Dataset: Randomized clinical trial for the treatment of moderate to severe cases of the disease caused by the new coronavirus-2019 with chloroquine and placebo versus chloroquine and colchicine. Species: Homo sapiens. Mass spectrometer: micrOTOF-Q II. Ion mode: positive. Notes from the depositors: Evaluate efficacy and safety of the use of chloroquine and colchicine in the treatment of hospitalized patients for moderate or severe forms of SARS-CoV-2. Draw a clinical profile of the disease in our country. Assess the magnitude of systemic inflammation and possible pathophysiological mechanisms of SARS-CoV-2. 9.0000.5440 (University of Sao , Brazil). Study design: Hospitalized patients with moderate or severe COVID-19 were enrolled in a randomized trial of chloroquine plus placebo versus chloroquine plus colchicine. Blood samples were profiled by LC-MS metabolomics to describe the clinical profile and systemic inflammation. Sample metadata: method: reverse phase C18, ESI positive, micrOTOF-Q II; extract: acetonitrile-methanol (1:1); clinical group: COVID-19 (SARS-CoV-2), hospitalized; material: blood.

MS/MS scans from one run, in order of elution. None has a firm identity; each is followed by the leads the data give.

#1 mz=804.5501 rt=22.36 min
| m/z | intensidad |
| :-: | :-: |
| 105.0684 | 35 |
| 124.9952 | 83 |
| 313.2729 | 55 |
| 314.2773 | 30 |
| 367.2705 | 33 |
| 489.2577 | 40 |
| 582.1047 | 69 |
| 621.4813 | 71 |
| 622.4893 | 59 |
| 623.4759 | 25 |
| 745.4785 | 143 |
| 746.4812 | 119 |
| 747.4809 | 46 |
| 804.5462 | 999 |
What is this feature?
Ion formula probably C44H80NNaO8P+. Class: Glycerophospholipids. Confidence 0.50.

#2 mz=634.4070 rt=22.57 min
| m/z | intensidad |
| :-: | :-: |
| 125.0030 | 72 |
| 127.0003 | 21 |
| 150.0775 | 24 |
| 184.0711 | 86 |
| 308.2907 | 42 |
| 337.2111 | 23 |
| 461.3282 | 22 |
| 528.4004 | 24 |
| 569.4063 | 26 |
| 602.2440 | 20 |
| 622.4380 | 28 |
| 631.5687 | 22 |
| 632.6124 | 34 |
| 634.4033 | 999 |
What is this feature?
Fragment formulas: 308.2907 C20H38NO+, 184.0711 C5H15NO4P+. A weak lead: PS 26:0, C32H62NO10P, [M+H-H2O]+.

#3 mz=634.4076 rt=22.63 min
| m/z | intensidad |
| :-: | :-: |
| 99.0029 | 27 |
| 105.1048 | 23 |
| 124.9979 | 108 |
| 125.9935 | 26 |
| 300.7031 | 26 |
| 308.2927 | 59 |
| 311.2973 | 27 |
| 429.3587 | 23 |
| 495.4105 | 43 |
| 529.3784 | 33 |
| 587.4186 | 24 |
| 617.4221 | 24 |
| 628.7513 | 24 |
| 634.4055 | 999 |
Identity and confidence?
A weak lead: PS 26:0, C32H62NO10P, [M+H-H2O]+. This scan alone may not settle the call. Confidence 0.59.

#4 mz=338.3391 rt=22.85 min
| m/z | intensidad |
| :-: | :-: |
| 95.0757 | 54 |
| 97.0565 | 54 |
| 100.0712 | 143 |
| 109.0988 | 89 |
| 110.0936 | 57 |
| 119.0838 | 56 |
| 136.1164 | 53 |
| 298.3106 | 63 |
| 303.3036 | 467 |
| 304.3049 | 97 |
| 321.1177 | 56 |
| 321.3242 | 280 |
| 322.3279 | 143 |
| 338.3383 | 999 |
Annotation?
Ion formula probably C22H44NO+. This scan alone may not settle the call.

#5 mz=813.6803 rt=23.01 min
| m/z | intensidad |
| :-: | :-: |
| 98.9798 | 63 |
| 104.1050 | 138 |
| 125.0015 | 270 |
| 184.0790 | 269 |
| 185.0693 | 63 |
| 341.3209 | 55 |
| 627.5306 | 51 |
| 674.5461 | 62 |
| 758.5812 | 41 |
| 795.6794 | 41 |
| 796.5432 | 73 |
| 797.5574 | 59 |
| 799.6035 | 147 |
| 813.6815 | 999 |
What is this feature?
The ion is C47H94N2O6P+. This scan alone may not settle the call.

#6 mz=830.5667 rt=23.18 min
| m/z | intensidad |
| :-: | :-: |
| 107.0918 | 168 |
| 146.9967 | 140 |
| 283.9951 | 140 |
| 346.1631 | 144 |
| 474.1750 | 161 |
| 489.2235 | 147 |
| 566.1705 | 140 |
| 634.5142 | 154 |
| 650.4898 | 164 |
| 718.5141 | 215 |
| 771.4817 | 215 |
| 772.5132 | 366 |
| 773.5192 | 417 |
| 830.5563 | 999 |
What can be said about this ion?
Ion formula probably C46H82NNaO8P+. Another ion of the same compound would help confirm this.

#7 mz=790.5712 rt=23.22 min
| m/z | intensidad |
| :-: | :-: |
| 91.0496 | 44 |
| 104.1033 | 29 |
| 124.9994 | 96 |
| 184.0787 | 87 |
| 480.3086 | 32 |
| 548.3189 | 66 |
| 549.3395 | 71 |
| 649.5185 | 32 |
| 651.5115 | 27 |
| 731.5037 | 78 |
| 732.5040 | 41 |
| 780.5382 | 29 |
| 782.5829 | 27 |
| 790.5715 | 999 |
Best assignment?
Ion formula probably C46H81NO7P+. Another ion of the same compound would help confirm this.

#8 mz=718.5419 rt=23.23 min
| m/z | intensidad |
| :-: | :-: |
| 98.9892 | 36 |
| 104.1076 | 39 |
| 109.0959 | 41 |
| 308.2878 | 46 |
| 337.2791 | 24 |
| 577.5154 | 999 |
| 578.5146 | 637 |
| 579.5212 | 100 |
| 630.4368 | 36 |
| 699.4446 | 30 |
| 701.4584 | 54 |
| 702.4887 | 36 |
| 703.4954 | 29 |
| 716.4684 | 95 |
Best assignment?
Ion formula probably C39H77NO8P+. Class: Glycerophospholipids. Confidence 0.80.

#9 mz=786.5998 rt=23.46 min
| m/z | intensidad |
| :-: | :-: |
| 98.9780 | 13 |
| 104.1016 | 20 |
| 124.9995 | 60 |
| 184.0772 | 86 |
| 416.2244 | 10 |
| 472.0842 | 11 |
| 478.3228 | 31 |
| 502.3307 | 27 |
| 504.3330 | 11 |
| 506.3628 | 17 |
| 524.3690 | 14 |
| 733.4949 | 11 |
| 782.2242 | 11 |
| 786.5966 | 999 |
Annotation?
Fragment formulas: 524.3690 C26H55NO7P+, 478.3228 C24H49NO6P+, 124.9995 C2H6O4P+. Ion formula probably C44H85NO8P+.

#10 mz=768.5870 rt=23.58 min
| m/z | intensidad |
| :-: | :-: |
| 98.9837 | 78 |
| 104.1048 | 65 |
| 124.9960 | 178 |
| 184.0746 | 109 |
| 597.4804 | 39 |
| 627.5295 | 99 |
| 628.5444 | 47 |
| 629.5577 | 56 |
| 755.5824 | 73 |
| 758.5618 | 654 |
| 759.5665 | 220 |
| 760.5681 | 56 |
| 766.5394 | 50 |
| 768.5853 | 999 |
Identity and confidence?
Ion formula probably C44H83NO7P+.

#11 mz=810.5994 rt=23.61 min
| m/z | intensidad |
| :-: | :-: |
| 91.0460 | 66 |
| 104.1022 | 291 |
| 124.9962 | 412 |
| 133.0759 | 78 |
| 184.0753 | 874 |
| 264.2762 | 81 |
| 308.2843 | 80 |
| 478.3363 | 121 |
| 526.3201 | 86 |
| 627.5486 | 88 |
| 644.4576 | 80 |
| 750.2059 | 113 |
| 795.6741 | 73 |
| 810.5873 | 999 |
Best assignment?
Likely formula C46H84NO8P ([M+H]+, ion C46H85NO8P+). Class: Glycerophospholipids. Confidence 0.86.

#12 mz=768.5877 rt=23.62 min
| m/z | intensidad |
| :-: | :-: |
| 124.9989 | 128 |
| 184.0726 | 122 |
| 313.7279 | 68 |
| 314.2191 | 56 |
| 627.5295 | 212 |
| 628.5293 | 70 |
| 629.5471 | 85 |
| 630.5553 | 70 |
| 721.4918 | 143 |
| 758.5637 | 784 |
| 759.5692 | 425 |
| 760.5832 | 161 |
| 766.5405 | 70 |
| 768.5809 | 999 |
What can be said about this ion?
Ion formula probably C44H83NO7P+. Some main peaks are unassigned, so the spectrum may be mixed.

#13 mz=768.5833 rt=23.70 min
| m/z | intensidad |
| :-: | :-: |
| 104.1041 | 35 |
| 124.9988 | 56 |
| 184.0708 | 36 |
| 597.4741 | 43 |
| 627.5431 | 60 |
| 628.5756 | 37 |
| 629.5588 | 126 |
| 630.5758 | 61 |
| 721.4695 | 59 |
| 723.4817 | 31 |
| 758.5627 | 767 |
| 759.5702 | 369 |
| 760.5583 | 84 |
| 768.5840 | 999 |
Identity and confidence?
Ion formula probably C44H83NO7P+. This scan alone may not settle the call. Some main peaks are unassigned, so the spectrum may be mixed.

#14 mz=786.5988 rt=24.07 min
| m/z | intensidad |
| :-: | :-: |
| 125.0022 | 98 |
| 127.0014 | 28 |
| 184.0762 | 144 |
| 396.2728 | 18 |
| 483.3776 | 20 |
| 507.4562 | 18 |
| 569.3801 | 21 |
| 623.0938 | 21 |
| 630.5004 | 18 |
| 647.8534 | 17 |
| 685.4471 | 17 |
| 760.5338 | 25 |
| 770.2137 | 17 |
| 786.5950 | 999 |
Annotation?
Assigned ions: 483.3776 C25H56O6P+, 396.2728 C22H38NO5+, 184.0762 C12H10NO+, 127.0014 C5H3O4+. Ion formula probably C44H85NO8P+. Class: Glycerophospholipids. Confidence 0.74.

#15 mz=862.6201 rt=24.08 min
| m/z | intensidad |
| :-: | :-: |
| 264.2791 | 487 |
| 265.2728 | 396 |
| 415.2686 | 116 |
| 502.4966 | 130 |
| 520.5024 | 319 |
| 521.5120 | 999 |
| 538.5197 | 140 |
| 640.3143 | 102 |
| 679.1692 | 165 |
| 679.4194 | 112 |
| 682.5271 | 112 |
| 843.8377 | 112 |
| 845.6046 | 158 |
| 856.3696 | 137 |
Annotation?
Main product ions: 682.5271 C39H72NO8+, 679.4194 C34H63O13+, 538.5197 C34H68NO3+, 520.5024 C34H66NO2+, 502.4966 C34H64NO+, 415.2686 C22H39O7+. Probably Hex2Cer 34:1;O2, C46H87NO13, as [M+H]+. Confidence 0.74.

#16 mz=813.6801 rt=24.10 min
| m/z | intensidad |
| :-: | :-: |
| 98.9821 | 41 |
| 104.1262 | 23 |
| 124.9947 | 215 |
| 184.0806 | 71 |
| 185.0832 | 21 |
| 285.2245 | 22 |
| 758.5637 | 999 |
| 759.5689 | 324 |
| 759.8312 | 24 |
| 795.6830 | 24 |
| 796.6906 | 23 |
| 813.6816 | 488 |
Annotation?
Ion formula probably C47H94N2O6P+. Some main peaks are unassigned, so the spectrum may be mixed.

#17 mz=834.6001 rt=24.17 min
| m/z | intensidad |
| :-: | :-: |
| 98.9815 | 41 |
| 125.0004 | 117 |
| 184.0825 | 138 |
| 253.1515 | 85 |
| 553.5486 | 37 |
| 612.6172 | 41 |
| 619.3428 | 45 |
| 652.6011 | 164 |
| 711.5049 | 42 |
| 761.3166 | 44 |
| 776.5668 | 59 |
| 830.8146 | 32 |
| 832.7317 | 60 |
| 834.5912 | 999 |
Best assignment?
Ion formula probably C48H85NO8P+. This scan alone may not settle the call.

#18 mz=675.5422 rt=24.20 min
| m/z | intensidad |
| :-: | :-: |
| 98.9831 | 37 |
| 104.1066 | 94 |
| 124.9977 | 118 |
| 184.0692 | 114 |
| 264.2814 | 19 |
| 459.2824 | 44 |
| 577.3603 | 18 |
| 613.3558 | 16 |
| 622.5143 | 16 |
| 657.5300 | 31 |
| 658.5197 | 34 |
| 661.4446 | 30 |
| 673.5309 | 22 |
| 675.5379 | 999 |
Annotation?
Likely formula C37H75N2O6P ([M+H]+, ion C37H76N2O6P+). Class: Sphingolipids. Confidence 0.82.

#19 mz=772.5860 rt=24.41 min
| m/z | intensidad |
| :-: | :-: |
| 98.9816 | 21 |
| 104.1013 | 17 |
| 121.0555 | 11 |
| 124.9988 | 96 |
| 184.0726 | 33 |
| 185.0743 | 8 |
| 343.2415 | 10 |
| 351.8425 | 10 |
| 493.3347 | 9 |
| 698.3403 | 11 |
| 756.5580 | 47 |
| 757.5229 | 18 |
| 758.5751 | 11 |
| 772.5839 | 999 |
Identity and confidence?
Ion formula probably C43H83NO8P+. Class: Glycerophospholipids. Confidence 0.64.

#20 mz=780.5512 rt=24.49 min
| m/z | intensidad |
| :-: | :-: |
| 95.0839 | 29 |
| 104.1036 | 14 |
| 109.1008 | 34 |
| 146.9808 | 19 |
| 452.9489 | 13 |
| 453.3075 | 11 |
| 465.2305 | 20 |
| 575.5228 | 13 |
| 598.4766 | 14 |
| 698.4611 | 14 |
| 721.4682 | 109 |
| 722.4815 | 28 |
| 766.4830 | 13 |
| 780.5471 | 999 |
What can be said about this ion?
Probably PC 34:2, C42H80NO8P, as [M+Na]+. This scan alone may not settle the call. Confidence 0.82.

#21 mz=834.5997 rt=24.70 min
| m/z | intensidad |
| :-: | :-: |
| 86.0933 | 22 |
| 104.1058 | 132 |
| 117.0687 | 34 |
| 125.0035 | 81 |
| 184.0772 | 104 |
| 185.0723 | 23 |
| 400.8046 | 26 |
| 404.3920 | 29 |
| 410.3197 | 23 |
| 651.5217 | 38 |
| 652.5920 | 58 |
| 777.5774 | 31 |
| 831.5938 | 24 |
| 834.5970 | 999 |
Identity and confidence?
Probably PC 38:3, C46H86NO8P, as [M+Na]+. Another ion of the same compound would help confirm this. Confidence 0.74.

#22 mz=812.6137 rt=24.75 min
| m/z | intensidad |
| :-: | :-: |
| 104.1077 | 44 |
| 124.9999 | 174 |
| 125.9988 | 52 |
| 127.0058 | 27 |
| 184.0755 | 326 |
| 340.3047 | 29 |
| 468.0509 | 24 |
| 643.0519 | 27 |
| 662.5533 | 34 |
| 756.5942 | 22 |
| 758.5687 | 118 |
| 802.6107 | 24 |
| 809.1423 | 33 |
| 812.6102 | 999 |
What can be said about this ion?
Probably PC 38:3, C46H86NO8P, as [M+H]+. Confidence 0.74.

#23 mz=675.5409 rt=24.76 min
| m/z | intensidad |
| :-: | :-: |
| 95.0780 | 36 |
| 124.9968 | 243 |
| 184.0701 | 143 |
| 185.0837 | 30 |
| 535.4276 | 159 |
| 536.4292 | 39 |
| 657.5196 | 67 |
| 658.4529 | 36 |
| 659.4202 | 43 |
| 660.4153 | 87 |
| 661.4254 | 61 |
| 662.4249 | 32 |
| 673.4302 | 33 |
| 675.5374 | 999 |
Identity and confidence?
Likely formula C37H75N2O6P ([M+H]+, ion C37H76N2O6P+).

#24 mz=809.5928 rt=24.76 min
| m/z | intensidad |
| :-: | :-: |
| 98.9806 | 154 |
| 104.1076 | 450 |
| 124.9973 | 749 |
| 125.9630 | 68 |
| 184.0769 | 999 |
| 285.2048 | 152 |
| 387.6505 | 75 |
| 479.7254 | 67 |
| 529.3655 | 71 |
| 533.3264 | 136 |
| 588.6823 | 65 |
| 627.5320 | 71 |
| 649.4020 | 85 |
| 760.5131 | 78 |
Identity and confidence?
Small ions: 104.1076 C5H14NO+. Commonly read as 104.1076 (choline), though other structures fit.

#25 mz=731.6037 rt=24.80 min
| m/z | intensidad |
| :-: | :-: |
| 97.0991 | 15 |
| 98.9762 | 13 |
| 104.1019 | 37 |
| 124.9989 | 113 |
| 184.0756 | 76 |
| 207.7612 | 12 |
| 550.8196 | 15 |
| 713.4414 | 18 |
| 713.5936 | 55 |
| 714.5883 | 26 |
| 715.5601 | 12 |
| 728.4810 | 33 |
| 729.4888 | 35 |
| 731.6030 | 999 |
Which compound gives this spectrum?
Ion formula probably C41H84N2O6P+. Class: Sphingolipids. Confidence 0.89.

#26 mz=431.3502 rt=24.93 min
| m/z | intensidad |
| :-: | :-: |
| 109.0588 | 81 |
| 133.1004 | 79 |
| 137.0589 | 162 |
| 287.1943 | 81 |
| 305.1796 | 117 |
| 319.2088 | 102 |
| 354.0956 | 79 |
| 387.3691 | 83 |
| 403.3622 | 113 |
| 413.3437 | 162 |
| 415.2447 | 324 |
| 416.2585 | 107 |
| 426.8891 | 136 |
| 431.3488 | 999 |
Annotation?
Ion formula probably C28H47O3+.

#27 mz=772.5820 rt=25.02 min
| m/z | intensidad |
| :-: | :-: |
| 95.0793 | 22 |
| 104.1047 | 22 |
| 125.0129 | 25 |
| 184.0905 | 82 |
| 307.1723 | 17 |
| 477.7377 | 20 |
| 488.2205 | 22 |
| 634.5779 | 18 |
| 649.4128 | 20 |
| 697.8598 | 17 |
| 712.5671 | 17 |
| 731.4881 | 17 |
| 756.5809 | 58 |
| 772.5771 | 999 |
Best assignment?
Ion formula probably C43H83NO8P+.

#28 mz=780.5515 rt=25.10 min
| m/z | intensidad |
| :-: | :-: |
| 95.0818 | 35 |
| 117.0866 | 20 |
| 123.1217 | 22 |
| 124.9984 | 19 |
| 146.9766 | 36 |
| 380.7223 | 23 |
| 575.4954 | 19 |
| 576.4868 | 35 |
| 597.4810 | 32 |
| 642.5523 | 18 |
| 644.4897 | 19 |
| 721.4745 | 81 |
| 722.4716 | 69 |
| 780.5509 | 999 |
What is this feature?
Peaks explained: 722.4716 C38H70NNaO8P+, 721.4745 C39H71NaO8P+. Likely formula C42H80NO8P ([M+Na]+, ion C42H80NNaO8P+). Class: Glycerophospholipids. Confidence 0.71.

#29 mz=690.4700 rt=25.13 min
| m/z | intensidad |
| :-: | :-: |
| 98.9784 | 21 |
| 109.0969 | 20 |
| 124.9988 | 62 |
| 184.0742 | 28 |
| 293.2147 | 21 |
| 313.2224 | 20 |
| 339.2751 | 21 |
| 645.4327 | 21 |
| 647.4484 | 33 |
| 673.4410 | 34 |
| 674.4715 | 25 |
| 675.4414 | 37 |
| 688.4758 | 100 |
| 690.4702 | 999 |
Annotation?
Neutral losses: NH3 to 673.4410.
